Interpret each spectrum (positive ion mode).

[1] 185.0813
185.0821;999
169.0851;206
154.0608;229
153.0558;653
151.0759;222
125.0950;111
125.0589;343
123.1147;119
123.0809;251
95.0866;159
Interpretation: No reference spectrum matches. No confident formula. Precursor loses CH4O to 153.0558, C2H4O2 to 125.0589. Fragments with one fitting formula: 123.0809 C8H11O+, 95.0866 C7H11+. RT 2.7 min.

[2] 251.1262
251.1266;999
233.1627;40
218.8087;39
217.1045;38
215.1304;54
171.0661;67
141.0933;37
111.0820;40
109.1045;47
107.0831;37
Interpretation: Ion formula probably C12H20NaO4+. This scan alone may not settle the call. RT 2.7 min.

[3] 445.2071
266.1457;191
265.1432;999 "C15H21O4+"
248.1342;62
247.1340;189 "C15H19O3+"
223.0905;58
215.1366;70
211.1126;66 "C15H15O+"
193.0874;66
187.1119;59 "C13H15O+"
175.0759;107 "C11H11O2+"
Interpretation: Tentatively dihydrophaseic acid 4-O-glucoside, CC(C=CC1(O)C2(C)COC1(C)CC(OC1OC(CO)C(O)C(O)C1O)C2)=CC(=O)O or a related isomer (C21H32O10, [M+H]+). Confidence 0.54. RT 2.7 min.
Candidates for C21H32O10 [M+H]+, with the chance of each: dihydrophaseic acid 4-O-glucoside, CC(C=CC1(O)C2(C)COC1(C)CC(OC1OC(CO)C(O)C(O)C1O)C2)=CC(=O)O: 0.54; other: 0.46

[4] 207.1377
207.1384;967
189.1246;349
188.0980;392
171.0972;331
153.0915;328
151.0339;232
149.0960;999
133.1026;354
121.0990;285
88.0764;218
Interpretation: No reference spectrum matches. No confident formula. RT 2.8 min.

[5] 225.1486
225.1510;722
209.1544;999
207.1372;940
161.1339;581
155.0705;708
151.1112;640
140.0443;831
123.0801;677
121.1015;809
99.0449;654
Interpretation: Composition C13H21O3+; not identified further. RT 2.8 min.

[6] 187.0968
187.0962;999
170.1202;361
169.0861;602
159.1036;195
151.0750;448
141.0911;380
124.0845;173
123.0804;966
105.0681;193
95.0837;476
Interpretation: Ion C9H15O4+, likely [M+H]+ of C9H14O4; structure open. RT 2.8 min.

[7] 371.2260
371.2279;999 "precursor"
283.1741;113 "C12H27O7+ loss of C4H8O2"
221.1362;146
209.1546;511 "C13H21O2+"
192.1479;94
191.1429;281 "C13H19O+"
177.1120;515 "C8H17O4+"
137.0956;146 "C9H13O+"
133.0873;492
89.0601;427 "C4H9O2+"
Interpretation: Composition C16H35O9+; not identified further. This scan alone may not settle the call. Confidence 0.95. RT 2.8 min.

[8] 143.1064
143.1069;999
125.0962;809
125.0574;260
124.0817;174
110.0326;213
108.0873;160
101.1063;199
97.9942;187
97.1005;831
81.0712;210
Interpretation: Ion C8H15O2+, likely [M+H]+ of C8H14O2; structure open. RT 2.8 min.

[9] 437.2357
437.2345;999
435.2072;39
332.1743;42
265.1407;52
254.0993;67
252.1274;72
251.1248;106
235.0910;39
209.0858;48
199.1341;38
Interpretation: Ion formula probably C18H38NaO10+. This ion alone may not settle the call. RT 2.8 min.

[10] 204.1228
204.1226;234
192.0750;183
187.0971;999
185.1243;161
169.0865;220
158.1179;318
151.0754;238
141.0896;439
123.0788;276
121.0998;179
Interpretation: Composition C9H18NO4+; not identified further. RT 2.8 min.

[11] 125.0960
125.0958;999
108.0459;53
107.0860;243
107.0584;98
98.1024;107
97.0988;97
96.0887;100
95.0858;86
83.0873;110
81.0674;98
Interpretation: Composition C8H13O+; not identified further. RT 2.8 min.

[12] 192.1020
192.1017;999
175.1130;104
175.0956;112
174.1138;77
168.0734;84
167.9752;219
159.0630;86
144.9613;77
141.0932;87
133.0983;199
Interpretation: Ion formula probably C11H14NO2+. RT 2.8 min.

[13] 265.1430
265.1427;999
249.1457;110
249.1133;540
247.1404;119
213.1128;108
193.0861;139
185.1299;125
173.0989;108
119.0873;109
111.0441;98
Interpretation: Ion formula probably C15H21O4+. RT 2.8 min.

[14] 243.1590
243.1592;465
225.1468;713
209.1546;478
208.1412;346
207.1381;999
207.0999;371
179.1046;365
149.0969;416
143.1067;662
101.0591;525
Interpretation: Ion formula probably C13H23O4+. RT 2.8 min.

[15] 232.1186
215.1540;90
215.1268;93
213.1118;128
179.1029;91
173.0984;124
172.0976;999 "C8H14NO3+ loss of C2H4O2"
153.0921;192
130.0852;137 "C6H12NO2+"
124.1133;98
87.0429;188
Interpretation: Ion C10H18NO5+, likely [M+H]+ of C10H17NO5; structure open. Confidence 0.77. RT 2.8 min.

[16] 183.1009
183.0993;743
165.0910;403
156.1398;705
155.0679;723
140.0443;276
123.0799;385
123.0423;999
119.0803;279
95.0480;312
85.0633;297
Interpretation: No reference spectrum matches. No confident formula. Precursor loses H2O to 165.0910, C2H4O2 to 123.0799. RT 2.9 min.

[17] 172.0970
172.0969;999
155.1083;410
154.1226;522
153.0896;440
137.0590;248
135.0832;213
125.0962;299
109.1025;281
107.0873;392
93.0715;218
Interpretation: Ion formula probably C8H14NO3+. RT 2.9 min.

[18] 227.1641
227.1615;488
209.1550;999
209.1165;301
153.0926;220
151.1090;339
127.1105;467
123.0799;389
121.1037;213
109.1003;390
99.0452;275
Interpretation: Composition C13H23O3+; not identified further. This scan alone may not settle the call. RT 2.9 min.

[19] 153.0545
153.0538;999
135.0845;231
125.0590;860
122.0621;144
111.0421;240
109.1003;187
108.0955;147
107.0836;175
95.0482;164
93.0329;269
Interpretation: Ion C8H9O3+, likely [M+H]+ of C8H8O3; structure open. RT 2.9 min.

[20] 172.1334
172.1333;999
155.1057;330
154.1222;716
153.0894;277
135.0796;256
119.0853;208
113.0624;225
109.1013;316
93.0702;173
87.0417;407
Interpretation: Composition C9H18NO2+; not identified further. May be an in-source fragment. RT 2.9 min.

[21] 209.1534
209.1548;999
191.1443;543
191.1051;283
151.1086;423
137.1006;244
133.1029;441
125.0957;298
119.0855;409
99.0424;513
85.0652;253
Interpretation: Composition C13H21O2+; not identified further. Some main peaks are unassigned, so the spectrum may be mixed. RT 2.9 min.

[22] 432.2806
432.2800;552 "precursor"
417.2648;75
416.2590;165
415.2531;999 "C18H39O10+ loss of NH3"
215.1406;86
177.1133;148 "C8H17O4+"
172.1339;97 "C9H18NO2+"
159.1188;78
133.0864;330 "C6H13O3+"
89.0591;173 "C4H9O2+"
Interpretation: Ion formula probably C18H42NO10+. This ion alone may not settle the call. Confidence 0.74. RT 2.9 min.

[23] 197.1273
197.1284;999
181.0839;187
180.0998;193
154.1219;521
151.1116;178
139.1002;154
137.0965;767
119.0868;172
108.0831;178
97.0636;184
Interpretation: Composition C10H17N2O2+; not identified further. This scan alone may not settle the call. RT 2.9 min.

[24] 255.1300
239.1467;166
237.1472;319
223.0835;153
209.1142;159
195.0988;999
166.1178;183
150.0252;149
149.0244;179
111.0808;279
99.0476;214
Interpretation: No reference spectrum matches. No confident formula. Fragments with one fitting formula: 111.0808 C7H11O+. RT 2.9 min.

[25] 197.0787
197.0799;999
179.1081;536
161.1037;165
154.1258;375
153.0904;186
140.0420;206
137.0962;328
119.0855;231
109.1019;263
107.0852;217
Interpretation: Ion formula probably C8H14NaO4+. Some main peaks are unassigned, so the spectrum may be mixed. RT 3.0 min.

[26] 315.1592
297.1479;219 "C19H21O3+ loss of H2O"
280.1415;199
279.1376;999 "C19H19O2+ loss of 2 H2O"
253.1463;133
241.0854;120 "C15H13O3+ loss of C4H10O"
237.0914;169 "C16H13O2+ loss of C3H10O2"
225.0915;340 "C15H13O2+ loss of C4H10O2"
211.0738;678
133.0627;188
107.0481;174 "C7H7O+"
Interpretation: Ion C19H23O4+, likely [M+H]+ of C19H22O4; structure open. This scan alone may not settle the call. Confidence 0.72. RT 3.0 min.

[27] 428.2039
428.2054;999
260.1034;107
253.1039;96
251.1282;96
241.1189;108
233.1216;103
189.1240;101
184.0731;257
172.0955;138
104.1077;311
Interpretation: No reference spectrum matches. No confident formula. Fragments with one fitting formula: 104.1077 C5H14NO+. Often a marker: 104.1077 (choline); isomers are possible. RT 3.0 min.

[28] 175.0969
175.0959;803 "precursor"
158.0876;109
157.0865;999 "C8H13O3+ loss of H2O"
154.0565;62
139.0760;82 "C8H11O2+ loss of 2 H2O"
129.0920;127 "C7H13O2+ loss of CH2O2"
111.0808;338 "C7H11O+ loss of CH2O2 + H2O"
99.0460;44
93.0713;44
83.0862;240 "C6H11+ loss of C2H4O4"
Interpretation: [M+H]+ of C8H14O4, probably Suberic acid, O=C(O)CCCCCCC(=O)O. Confidence 0.75. RT 3.0 min.
Candidates for C8H14O4 [M+H]+, with the chance of each: Suberic acid, O=C(O)CCCCCCC(=O)O: 0.75; other: 0.25

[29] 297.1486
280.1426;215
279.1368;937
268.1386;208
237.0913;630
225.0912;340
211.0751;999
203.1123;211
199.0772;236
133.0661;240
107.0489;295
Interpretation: Composition C19H21O3+; not identified further. This scan alone may not settle the call. RT 3.0 min.

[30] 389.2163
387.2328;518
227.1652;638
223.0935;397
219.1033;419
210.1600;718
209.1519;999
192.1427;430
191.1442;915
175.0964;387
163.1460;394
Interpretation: Composition C19H33O8+; not identified further. This scan alone may not settle the call. Some main peaks are unassigned, so the spectrum may be mixed. RT 3.0 min.

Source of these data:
Listed for the study as a whole: Homo sapiens, environmental samples
MS platform: maXis
Preparation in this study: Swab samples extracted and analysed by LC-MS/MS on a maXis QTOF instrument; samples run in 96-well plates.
Material: house wall surface
Dataset: Amazon skin and environmental samples
Keywords: Amazon, skin, environment
